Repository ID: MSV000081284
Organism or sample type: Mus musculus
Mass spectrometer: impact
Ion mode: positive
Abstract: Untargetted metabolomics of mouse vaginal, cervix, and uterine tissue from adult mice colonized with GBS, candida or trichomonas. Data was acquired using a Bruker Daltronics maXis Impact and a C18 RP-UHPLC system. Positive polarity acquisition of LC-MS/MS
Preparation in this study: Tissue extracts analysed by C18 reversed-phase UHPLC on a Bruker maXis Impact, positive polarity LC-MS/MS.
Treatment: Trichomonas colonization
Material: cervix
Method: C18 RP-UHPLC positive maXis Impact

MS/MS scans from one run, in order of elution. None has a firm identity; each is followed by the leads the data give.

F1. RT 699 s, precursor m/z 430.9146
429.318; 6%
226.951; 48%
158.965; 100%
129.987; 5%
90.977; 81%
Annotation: Probably not a sample metabolite as such: salt cluster ion, C6H6O12Na7+.

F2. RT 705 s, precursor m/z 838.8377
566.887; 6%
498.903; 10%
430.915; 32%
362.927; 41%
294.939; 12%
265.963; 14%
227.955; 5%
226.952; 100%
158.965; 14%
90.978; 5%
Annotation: Probably not a sample metabolite as such: salt cluster ion, C12H8O20F6Na11+.

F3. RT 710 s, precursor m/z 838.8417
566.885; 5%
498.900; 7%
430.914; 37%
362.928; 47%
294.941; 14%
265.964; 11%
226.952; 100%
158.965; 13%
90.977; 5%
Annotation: Probably not a sample metabolite as such: salt cluster ion, C12H8O20F6Na11+.

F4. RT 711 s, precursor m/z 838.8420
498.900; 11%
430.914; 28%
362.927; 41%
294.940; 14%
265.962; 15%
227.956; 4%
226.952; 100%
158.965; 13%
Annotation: Probably not a sample metabolite as such: salt cluster ion, C12H8O20F6Na11+.

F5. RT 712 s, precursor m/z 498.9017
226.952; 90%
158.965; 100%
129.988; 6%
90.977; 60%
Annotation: Probably not a sample metabolite as such: salt cluster ion, C7H3O10F6Na6+.

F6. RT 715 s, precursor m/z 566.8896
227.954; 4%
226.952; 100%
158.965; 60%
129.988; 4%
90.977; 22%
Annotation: Likely inorganic or metal-containing ion.

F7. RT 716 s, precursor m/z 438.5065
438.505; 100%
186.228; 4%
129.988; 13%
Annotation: Best ion formula, uncertain: C30H64N+. This scan alone may not settle the call.

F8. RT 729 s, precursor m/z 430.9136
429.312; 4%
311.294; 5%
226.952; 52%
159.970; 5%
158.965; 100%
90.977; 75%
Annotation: Likely inorganic or metal-containing ion.

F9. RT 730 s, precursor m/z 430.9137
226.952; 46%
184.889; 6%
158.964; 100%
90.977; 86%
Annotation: Likely inorganic or metal-containing ion.

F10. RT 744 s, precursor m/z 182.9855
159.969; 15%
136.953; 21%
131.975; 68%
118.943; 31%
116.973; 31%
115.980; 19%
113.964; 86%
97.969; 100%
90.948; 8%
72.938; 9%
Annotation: Likely inorganic or metal-containing ion.
